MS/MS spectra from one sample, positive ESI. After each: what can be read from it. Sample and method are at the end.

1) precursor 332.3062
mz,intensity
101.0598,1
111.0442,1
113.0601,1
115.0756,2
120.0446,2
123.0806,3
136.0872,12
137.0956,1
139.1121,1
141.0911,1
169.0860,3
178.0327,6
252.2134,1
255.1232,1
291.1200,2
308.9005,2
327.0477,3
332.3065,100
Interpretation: By mass alone: 136.0872 C7H10N3+, 123.0806 C8H11O+, 115.0756 C6H11O2+, 113.0601 C6H9O2+, 111.0442 C6H7O2+, 101.0598 C5H9O2+. Formula: undetermined. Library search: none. RT 392 s.

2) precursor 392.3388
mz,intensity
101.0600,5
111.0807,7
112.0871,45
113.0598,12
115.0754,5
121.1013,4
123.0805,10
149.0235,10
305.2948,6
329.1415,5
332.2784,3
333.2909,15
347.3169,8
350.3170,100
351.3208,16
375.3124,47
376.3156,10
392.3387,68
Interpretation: Mass differences fit NH3 to 375.3124. Candidate ion formulas, none certain: C22H42N5O+ (59% of fragment height). The first would be C22H41N5O as [M+H]+. If C22H42N5O+: fragment formulas: 375.3124 C22H39N4O+, 350.3170 C21H40N3O+, 347.3169 C21H39N4+, 333.2909 C21H37N2O+, 305.2948 C20H37N2+, 123.0805 C8H11O+, 112.0871 C5H10N3+, 111.0807 C7H11O+. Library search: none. RT 392 s.

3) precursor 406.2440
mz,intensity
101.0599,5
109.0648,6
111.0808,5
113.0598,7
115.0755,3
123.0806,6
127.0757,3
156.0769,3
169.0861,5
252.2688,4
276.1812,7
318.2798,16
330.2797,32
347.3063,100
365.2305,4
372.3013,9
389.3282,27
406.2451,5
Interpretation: By mass alone: 123.0806 C8H11O+, 113.0598 C6H9O2+, 109.0648 C7H9O+, 101.0599 C5H9O2+. Formula: undetermined. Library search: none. RT 391 s.

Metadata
Source: Pseudomonas sp. GV058
MS platform: Q Exactive
Preparation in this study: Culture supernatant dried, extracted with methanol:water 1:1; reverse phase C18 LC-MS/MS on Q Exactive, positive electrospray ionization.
Medium: R2A
Material: culture supernatant
Strain: Pseudomonas sp. GV058
Method: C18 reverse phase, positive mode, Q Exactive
Extract: methanol-water (1:1)
Dataset: Populus trees 153 microbial isolates
Keywords: Populus tree, Plant-microbiome
